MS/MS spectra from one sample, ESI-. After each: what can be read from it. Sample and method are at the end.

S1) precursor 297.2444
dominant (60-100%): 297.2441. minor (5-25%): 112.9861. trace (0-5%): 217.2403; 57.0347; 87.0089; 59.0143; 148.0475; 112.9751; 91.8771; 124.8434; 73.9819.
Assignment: Ion formula probably C18H33O3-. It comes off at 13.9 min. Energy setting: 28.

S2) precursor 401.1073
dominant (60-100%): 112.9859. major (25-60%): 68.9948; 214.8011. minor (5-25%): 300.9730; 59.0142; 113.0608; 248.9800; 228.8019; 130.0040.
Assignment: Fragments with one fitting formula: 113.0608 C6H9O2-, 59.0142 C2H3O2-. The spectrum may be mixed. It comes off at 13.8 min. Energy setting: 28.

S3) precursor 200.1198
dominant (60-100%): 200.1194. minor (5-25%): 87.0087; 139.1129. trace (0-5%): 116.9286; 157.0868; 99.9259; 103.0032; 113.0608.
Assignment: Fragments with one fitting formula: 139.1129 C9H15O-. It comes off at 13.7 min. Energy setting: 28.

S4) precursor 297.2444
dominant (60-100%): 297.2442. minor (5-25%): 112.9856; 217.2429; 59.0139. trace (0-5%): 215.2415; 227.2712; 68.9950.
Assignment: The ion is C18H33O3-. This scan alone may not settle the call. It comes off at 13.7 min. Energy setting: 28.

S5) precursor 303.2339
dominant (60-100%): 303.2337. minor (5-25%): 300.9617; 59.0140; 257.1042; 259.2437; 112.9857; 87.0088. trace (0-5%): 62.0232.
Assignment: Mass differences fit CO2 to 259.2437. The ion is C20H31O2-. This scan alone may not settle the call. It comes off at 13.8 min. Energy setting: 28.

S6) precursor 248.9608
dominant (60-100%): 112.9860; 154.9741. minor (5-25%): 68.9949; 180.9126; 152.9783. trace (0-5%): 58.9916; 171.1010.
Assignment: Likely inorganic or metal-containing ion. It comes off at 13.7 min. Energy setting: 28.

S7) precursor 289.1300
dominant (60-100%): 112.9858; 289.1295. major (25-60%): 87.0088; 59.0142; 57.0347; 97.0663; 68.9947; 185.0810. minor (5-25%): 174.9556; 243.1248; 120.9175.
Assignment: Mass differences fit CH2O2 to 243.1248. Ion formula probably C13H21O7-. Another ion of the same compound would help confirm this. It comes off at 13.8 min. Energy setting: 28.

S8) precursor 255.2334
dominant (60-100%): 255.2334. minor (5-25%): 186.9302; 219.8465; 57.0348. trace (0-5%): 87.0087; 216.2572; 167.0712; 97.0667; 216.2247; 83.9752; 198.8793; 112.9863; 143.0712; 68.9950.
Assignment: The ion is C16H31O2-. May be an in-source fragment. The spectrum may be mixed. It comes off at 13.7 min. Energy setting: 28.

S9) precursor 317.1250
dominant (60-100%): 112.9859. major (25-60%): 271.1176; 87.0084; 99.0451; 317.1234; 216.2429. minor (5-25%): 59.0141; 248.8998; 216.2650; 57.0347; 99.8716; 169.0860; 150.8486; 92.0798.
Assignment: The ion is C14H21O8-. Another ion of the same compound would help confirm this. The spectrum may be mixed. It comes off at 13.8 min. Energy setting: 28.

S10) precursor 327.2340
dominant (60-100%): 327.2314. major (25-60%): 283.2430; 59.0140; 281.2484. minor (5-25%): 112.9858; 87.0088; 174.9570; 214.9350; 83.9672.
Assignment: Fragments with one fitting formula: 87.0088 C3H3O3-, 59.0140 C2H3O2-. It comes off at 13.8 min. Energy setting: 28.

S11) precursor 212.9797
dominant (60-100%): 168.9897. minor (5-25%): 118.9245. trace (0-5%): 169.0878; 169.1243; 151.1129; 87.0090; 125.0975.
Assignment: Mass differences fit CO2 to 168.9897. Tentatively PFBA, O=C(O)C(F)(F)C(F)(F)C(F)(F)F (C4HF7O2, [M-H]-). Class: Alkyl halides. It comes off at 13.8 min. Energy setting: 28.
Possible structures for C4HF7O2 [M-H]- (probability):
PFBA, O=C(O)C(F)(F)C(F)(F)C(F)(F)F: 0.57
not listed: 0.43

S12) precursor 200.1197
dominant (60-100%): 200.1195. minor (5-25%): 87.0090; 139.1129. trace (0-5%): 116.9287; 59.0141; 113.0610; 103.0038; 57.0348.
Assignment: Fragments with one fitting formula: 139.1129 C9H15O-. It comes off at 13.9 min. Energy setting: 28.

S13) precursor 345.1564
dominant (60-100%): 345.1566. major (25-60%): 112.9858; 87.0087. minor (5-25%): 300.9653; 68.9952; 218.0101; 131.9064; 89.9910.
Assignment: Ion formula probably C16H25O8-. This scan alone may not settle the call. Some main peaks are unassigned, so the spectrum may be mixed. It comes off at 13.9 min. Energy setting: 28.

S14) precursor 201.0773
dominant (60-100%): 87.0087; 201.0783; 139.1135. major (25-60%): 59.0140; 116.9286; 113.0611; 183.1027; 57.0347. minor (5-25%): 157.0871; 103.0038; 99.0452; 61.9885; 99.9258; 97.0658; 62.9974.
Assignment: Ion formula probably C9H13O5-. This scan alone may not settle the call. The spectrum may be mixed. It comes off at 13.9 min. Energy setting: 28.

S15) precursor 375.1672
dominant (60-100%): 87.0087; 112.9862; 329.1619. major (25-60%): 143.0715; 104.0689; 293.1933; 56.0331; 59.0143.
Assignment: Mass differences fit CH2O2 to 329.1619. Ion formula probably C17H27O9-. This scan alone may not settle the call. It comes off at 13.7 min. Energy setting: 28.

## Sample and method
Species: Mus musculus
Mass spectrometer: Thermo Q Exactive HF hybrid Orbitrap
Study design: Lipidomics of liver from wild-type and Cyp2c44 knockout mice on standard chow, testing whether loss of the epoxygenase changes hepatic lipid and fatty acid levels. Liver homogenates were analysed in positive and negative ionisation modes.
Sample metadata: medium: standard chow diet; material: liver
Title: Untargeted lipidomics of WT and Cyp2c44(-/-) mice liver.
